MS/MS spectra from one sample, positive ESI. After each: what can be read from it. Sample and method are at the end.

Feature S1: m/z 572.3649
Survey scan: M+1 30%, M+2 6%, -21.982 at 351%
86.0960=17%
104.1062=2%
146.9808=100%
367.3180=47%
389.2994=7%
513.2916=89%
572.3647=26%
C28H56NNaO7P+; most likely C28H56NO7P as [M+Na]+. No structure assigned. Likely class: Glycerophospholipids. RT = 304 s CE 27.
Peak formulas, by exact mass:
86.0960 C5H12N+
146.9808 C2H5NaO4P+
389.2994 C23H42NaO3+ (loss of C5H14NO4P)
513.2916 C25H47NaO7P+ (loss of C3H9N)
572.3647 C28H56NNaO7P+ precursor

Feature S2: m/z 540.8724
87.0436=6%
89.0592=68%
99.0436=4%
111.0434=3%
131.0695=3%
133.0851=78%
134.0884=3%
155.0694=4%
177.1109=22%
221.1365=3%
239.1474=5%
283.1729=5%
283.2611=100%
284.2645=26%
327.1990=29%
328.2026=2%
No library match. No formula scored well. Fragments with one fitting formula: 89.0592 C4H9O2+, 87.0436 C4H7O2+. Commonly read as 89.0592 (polyethylene glycol unit), though other structures fit. The spectrum may be mixed. RT = 304 s CE 27.

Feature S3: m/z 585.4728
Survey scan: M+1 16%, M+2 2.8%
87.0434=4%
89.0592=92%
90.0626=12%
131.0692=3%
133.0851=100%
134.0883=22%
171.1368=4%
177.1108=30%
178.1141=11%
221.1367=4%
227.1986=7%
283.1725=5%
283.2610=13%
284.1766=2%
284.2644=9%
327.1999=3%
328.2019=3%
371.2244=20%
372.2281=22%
Tentatively CCCCCCCCCCCCCCOCCOCCOCCOCCOCCOCCOCCOCCO or a related isomer (C30H62O9, [M+NH4]+). The selected precursor is its M+1 isotope peak. RT = 304 s CE 27.

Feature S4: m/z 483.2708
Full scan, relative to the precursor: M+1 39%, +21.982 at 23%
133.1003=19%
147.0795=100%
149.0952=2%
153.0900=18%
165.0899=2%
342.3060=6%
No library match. Candidate ion formulas, none certain: C22H44O9P+ 0.63; C24H39N2O8+ 0.30. The first would be C22H43O9P as [M+H]+. Assuming C22H44O9P+: main product ions: 153.0900 C9H13O2+, 147.0795 C10H11O+, 133.1003 C10H13+. RT = 304 s CE 27.

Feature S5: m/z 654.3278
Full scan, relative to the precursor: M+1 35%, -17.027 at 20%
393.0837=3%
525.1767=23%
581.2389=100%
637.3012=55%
Tentative composition C33H54NO8P2+. RT = 305 s CE 27.
Ranked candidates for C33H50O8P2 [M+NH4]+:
CC(C)(C)c1ccc(OP2(=O)OCC3(CO2)COP(=O)(Oc2ccc(C(C)(C)C)cc2C(C)(C)C)OC3)c(C(C)(C)C)c1: 0.33
something else: 0.67
Peak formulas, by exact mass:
525.1767 C25H35O8P2+ (loss of C8H19N)
581.2389 C29H43O8P2+ (loss of C4H11N)
637.3012 C33H51O8P2+ (loss of NH3)

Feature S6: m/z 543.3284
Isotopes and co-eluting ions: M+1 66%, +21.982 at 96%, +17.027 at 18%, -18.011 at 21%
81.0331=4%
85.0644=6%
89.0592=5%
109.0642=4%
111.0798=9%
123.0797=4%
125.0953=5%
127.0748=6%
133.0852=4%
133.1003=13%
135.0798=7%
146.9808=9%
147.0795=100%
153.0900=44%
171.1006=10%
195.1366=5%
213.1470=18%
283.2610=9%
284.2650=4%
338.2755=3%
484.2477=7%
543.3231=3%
Tentatively the lipid LPC 18:2 (C26H50NO7P, [M+Na]+). The selected precursor is its M+1 isotope peak. RT = 308 s CE 27.

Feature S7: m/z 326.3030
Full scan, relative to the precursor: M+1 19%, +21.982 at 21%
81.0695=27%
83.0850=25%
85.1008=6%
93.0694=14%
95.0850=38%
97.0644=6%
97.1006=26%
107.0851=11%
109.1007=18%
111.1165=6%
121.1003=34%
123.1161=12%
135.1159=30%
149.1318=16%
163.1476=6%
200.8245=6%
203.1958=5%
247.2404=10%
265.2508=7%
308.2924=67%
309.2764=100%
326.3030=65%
Tentatively the lipid NAE 18:1 (C20H39NO2, [M+H]+). RT = 310 s CE 27.
Peak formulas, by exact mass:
81.0695 C6H9+
83.0850 C6H11+
85.1008 C6H13+
93.0694 C7H9+
95.0850 C7H11+
97.0644 C6H9O+
97.1006 C7H13+
107.0851 C8H11+
109.1007 C8H13+
111.1165 C8H15+
121.1003 C9H13+
123.1161 C9H15+
135.1159 C10H15+ (loss of C10H25NO2)
149.1318 C11H17+ (loss of C9H23NO2)
163.1476 C12H19+ (loss of C8H21NO2)
247.2404 C18H31+ (loss of C2H9NO2)
265.2508 C18H33O+ (loss of C2H7NO)
308.2924 C20H38NO+ (loss of H2O)
309.2764 C20H37O2+ (loss of NH3)
326.3030 C20H40NO2+ precursor

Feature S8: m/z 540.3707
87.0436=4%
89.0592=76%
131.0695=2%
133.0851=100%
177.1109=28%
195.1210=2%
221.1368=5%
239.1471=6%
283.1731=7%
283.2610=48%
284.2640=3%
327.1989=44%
Tentative composition C26H54NO10+. The spectrum may be mixed. RT = 311 s CE 27.
Peak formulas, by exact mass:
87.0436 C4H7O2+
89.0592 C4H9O2+
133.0851 C6H13O3+
177.1109 C8H17O4+
221.1368 C10H21O5+
239.1471 C10H23O6+
283.1731 C12H27O7+
283.2610 C18H35O2+
327.1989 C14H31O8+

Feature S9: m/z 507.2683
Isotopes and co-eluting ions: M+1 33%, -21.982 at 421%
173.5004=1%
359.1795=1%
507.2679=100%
Tentative composition C29H40NaO6+. A better scan would help confirm this. RT = 311 s CE 27.

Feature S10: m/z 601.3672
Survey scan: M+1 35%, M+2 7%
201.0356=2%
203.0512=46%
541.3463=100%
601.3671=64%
C33H54NaO8+; most likely C33H54O8 as [M+Na]+. No structure assigned. RT = 313 s CE 27.
Peak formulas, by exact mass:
203.0512 C6H12NaO6+
541.3463 C31H50NaO6+ (loss of C2H4O2)
601.3671 C33H54NaO8+ precursor

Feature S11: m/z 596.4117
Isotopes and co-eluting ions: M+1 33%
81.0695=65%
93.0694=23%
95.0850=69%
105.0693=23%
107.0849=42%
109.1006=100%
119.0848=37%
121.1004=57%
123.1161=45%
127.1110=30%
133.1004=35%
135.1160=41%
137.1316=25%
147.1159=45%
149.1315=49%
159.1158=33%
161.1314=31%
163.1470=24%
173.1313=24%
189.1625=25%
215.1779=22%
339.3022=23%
Tentative composition C33H58NO8+. RT = 314 s CE 27.
Peak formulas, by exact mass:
81.0695 C6H9+
93.0694 C7H9+
95.0850 C7H11+
105.0693 C8H9+
107.0849 C8H11+
109.1006 C8H13+
119.0848 C9H11+
121.1004 C9H13+
123.1161 C9H15+
127.1110 C8H15O+
133.1004 C10H13+
135.1160 C10H15+
137.1316 C10H17+
147.1159 C11H15+
149.1315 C11H17+
159.1158 C12H15+
161.1314 C12H17+
163.1470 C12H19+
173.1313 C13H17+
189.1625 C14H21+
215.1779 C16H23+
339.3022 C25H39+

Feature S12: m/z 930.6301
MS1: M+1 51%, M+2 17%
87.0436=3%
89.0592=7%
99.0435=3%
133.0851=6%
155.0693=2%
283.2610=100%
Tentative composition C46H92NO17+. RT = 314 s CE 27.
Ranked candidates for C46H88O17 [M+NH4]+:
CCCCCCCCCCCCCCCC(=O)OCCOCCOCCOCCOCCOCCOCCOCCOCCOCCOCCOCCOC(=O)CCCCC(=O)O: 0.18
something else: 0.82
Peak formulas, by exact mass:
89.0592 C4H9O2+
133.0851 C6H13O3+
283.2610 C18H35O2+

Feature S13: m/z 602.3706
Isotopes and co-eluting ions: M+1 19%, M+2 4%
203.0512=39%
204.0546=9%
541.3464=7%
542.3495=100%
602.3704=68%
Tentative composition C33H54NaO8+. The selected precursor is its M+1 isotope peak. RT = 314 s CE 27.

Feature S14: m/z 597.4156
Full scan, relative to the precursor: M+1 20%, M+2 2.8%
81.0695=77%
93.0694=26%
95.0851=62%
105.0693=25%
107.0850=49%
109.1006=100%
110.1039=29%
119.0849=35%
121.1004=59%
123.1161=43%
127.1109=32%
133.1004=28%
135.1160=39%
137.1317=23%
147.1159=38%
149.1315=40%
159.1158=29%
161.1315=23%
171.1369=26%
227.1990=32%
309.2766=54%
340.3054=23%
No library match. No formula scored well. Fragments with one fitting formula: 161.1315 C12H17+, 159.1158 C12H15+, 149.1315 C11H17+, 147.1159 C11H15+, 137.1317 C10H17+, 135.1160 C10H15+, 133.1004 C10H13+, 123.1161 C9H15+, 121.1004 C9H13+, 119.0849 C9H11+, 109.1006 C8H13+, 107.0850 C8H11+, 105.0693 C8H9+, 95.0851 C7H11+, 93.0694 C7H9+, 81.0695 C6H9+. RT = 315 s CE 27.

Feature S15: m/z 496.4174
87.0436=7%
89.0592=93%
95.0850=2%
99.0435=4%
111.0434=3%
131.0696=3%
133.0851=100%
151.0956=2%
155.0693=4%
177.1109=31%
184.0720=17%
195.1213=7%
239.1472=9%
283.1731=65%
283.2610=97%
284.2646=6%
C26H58NO7+; most likely C26H54O7 as [M+NH4]+. No structure assigned. The spectrum may be mixed. RT = 315 s CE 27.
Ranked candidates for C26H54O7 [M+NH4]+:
3,6,9,12,15,18-Hexaoxadotriacontan-1-ol, CCCCCCCCCCCCCCOCCOCCOCCOCCOCCOCCO: 0.30
CCCCCCCCCCCCC(C)OCCOCCOCCOCCOCCOCCO (in silico): 0.07
something else: 0.63
Peak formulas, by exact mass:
87.0436 C4H7O2+
99.0435 C5H7O2+
155.0693 C8H11O3+
195.1213 C8H19O5+
239.1472 C10H23O6+
283.1731 C12H27O7+

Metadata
Species: Helicoverpa armigera
Instrument: Thermo Fusion Tribrid Orbitrap
Treatment: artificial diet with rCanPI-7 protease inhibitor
Time: late response (48 h)
Medium: artificial diet
Method: positive mode
Material: whole larvae
Sample: sample source: Late
Dataset: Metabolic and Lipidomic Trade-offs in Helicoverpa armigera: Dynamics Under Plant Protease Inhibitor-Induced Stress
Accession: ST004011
